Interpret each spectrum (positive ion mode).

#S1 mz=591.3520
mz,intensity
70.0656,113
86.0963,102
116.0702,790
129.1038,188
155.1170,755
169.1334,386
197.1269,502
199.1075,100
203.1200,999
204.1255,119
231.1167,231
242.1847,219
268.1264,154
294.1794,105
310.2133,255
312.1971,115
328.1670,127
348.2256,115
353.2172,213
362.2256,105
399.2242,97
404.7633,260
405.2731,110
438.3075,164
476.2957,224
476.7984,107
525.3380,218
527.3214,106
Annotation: By mass alone: 169.1334 C9H17N2O+, 116.0702 C5H10NO2+, 86.0963 C5H12N+, 70.0656 C4H8N+. tR 216 s.

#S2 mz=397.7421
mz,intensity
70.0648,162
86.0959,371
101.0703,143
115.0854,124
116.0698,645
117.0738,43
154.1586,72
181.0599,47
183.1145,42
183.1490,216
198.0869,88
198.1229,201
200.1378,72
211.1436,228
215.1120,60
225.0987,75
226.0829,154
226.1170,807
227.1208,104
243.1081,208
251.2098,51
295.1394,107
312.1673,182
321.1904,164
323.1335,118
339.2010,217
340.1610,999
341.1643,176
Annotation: By mass alone: 154.1586 C10H20N+, 116.0698 C5H10NO2+, 115.0854 C5H11N2O+, 101.0703 C4H9N2O+, 86.0959 C5H12N+, 70.0648 C4H8N+. Possible markers: 86.0959 (leucine or isoleucine immonium), 70.0648 (proline immonium). tR 218 s.

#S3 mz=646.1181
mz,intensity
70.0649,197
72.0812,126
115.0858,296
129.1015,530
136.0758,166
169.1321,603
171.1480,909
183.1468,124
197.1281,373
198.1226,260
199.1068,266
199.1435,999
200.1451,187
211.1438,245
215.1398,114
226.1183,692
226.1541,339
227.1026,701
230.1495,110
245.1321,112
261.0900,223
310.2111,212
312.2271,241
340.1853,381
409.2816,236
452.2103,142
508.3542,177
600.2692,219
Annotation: By mass alone: 136.0758 C8H10NO+, 115.0858 C5H11N2O+, 72.0812 C4H10N+, 70.0649 C4H8N+. Possible markers: 136.0758 (tyrosine immonium), 70.0649 (proline immonium). tR 218 s.

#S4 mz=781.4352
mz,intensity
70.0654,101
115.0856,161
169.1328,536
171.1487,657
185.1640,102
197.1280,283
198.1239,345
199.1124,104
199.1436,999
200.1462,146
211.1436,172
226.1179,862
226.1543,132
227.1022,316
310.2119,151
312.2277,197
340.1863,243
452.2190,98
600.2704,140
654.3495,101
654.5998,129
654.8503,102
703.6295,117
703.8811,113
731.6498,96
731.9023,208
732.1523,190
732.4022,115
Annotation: By mass alone: 115.0856 C5H11N2O+, 70.0654 C4H8N+. tR 220 s.

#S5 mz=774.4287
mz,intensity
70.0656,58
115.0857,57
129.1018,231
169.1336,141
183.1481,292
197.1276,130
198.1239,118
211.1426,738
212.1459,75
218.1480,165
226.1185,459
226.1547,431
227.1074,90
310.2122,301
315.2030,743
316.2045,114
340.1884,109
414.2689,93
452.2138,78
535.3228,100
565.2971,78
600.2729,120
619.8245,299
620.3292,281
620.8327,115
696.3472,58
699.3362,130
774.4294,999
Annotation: By mass alone: 169.1336 C9H17N2O+, 115.0857 C5H11N2O+, 70.0656 C4H8N+. tR 221 s.

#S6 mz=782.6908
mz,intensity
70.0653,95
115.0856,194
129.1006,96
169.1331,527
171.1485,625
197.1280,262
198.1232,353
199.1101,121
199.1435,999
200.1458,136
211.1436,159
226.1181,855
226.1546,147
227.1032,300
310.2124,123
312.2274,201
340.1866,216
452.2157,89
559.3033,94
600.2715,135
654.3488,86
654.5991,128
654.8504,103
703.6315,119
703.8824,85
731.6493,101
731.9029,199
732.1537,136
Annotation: By mass alone: 115.0856 C5H11N2O+, 70.0653 C4H8N+. tR 221 s.

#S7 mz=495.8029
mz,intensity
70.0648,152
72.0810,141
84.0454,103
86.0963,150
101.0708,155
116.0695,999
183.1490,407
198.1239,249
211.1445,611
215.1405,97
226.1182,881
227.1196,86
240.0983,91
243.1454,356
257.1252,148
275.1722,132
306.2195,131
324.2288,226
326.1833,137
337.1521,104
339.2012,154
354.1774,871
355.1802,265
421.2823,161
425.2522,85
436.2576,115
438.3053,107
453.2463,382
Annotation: By mass alone: 116.0695 C5H10NO2+, 101.0708 C4H9N2O+, 86.0963 C5H12N+, 72.0810 C4H10N+, 70.0648 C4H8N+. Possible markers: 86.0963 (leucine or isoleucine immonium), 70.0648 (proline immonium). tR 222 s.

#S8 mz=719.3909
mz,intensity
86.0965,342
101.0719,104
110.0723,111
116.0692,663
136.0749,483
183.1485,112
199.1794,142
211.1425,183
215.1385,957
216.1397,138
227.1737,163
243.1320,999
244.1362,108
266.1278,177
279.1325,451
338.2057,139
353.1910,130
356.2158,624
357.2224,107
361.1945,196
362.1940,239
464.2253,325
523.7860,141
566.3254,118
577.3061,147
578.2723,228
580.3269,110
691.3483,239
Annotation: By mass alone: 116.0692 C5H10NO2+, 86.0965 C5H12N+. Possible markers: 86.0965 (leucine or isoleucine immonium). tR 224 s.

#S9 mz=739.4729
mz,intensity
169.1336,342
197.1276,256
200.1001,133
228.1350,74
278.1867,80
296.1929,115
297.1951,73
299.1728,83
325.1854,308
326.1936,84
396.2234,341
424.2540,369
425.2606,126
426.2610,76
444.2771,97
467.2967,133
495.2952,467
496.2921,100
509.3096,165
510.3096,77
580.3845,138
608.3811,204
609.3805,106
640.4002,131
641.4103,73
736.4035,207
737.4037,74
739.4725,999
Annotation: By mass alone: 169.1336 C9H17N2O+. tR 225 s.

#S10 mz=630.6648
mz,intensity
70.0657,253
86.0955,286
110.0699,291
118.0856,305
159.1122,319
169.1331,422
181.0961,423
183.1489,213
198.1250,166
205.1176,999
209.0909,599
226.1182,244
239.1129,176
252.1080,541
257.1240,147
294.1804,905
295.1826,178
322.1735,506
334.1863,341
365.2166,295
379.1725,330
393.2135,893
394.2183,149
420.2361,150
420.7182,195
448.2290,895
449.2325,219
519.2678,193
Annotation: By mass alone: 118.0856 C5H12NO2+, 86.0955 C5H12N+, 70.0657 C4H8N+. Possible markers: 86.0955 (leucine or isoleucine immonium), 70.0657 (proline immonium). tR 226 s.

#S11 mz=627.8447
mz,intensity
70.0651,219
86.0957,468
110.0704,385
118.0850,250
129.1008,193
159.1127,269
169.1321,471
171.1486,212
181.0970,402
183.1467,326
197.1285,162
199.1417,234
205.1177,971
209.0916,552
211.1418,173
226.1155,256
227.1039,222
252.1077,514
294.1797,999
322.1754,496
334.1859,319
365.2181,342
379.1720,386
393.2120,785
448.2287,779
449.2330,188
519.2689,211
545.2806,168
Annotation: By mass alone: 118.0850 C5H12NO2+, 86.0957 C5H12N+, 70.0651 C4H8N+. Possible markers: 86.0957 (leucine or isoleucine immonium), 70.0651 (proline immonium). tR 227 s.

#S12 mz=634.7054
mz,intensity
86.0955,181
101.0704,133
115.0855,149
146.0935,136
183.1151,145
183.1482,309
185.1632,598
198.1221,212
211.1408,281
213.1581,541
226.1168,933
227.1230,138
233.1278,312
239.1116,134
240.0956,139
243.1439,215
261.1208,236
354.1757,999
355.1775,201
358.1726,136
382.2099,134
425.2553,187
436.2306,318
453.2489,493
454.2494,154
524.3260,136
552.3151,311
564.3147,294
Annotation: By mass alone: 115.0855 C5H11N2O+, 101.0704 C4H9N2O+, 86.0955 C5H12N+. Possible markers: 86.0955 (leucine or isoleucine immonium). tR 229 s.

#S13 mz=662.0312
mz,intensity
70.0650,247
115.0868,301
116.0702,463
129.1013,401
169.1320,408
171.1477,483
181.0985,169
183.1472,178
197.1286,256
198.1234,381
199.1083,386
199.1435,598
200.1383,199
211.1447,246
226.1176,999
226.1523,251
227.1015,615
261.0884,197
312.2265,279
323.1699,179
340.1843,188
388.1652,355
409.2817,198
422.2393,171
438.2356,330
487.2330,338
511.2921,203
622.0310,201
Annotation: By mass alone: 116.0702 C5H10NO2+, 115.0868 C5H11N2O+, 70.0650 C4H8N+. Possible markers: 70.0650 (proline immonium). tR 230 s.

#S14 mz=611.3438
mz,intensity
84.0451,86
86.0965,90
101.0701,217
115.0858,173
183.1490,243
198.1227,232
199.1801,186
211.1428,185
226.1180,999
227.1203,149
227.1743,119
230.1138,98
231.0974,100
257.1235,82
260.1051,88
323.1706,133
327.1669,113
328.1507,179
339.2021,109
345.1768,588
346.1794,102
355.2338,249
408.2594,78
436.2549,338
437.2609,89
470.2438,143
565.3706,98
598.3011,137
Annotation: By mass alone: 115.0858 C5H11N2O+, 101.0701 C4H9N2O+, 86.0965 C5H12N+, 84.0451 C4H6NO+. tR 231 s.

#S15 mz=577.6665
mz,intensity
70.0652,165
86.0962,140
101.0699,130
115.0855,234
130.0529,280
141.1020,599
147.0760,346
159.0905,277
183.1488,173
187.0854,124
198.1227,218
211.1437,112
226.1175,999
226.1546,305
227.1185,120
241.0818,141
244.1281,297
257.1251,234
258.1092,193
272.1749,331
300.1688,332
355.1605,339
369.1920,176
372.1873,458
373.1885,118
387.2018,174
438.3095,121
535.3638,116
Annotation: By mass alone: 159.0905 C10H11N2+, 141.1020 C7H13N2O+, 115.0855 C5H11N2O+, 101.0699 C4H9N2O+, 86.0962 C5H12N+, 70.0652 C4H8N+. Possible markers: 159.0905 (tryptophan immonium), 70.0652 (proline immonium). tR 233 s.

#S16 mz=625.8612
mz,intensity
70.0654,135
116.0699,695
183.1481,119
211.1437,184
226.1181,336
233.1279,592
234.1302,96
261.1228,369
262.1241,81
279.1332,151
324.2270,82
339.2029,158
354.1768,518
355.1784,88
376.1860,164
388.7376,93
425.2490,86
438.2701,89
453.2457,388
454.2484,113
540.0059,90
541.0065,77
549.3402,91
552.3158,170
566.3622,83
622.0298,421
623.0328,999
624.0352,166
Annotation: By mass alone: 116.0699 C5H10NO2+, 70.0654 C4H8N+. tR 234 s.

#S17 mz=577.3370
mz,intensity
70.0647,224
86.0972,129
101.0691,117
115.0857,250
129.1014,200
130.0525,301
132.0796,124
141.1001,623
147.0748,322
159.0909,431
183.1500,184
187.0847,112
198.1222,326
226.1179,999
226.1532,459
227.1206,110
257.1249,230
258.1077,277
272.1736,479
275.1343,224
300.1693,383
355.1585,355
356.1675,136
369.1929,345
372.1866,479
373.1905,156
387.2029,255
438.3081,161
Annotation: By mass alone: 147.0748 C5H11N2O3+, 132.0796 C9H10N+, 115.0857 C5H11N2O+, 70.0647 C4H8N+. Possible markers: 70.0647 (proline immonium). tR 234 s.

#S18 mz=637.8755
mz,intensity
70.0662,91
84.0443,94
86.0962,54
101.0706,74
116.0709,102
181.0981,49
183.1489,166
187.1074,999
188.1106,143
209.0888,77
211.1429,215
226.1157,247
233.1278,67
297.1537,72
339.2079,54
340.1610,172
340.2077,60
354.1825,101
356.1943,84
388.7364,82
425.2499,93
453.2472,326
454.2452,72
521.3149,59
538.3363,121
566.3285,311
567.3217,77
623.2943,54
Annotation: By mass alone: 116.0709 C5H10NO2+, 101.0706 C4H9N2O+, 86.0962 C5H12N+, 84.0443 C4H6NO+. tR 235 s.

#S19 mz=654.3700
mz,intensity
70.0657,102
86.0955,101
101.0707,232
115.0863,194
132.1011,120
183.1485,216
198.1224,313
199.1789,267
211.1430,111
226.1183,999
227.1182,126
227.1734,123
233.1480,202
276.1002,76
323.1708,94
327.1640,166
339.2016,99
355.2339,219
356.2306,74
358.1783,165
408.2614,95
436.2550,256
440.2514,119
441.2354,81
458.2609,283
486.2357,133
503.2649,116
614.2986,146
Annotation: By mass alone: 115.0863 C5H11N2O+, 101.0707 C4H9N2O+, 86.0955 C5H12N+, 70.0657 C4H8N+. tR 236 s.

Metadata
Sample origin: Homo sapiens
Mass spectrometer: maXis
Study design: Human breast milk from mothers of late preterm infants was profiled by untargeted metabolomics.
Preparation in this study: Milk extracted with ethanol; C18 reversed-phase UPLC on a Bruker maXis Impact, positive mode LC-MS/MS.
Clinical group: healthy
Material: breast milk
Extract: ethanol
Method: C18 RP-UPLC, positive mode, Bruker maXis Impact
MassIVE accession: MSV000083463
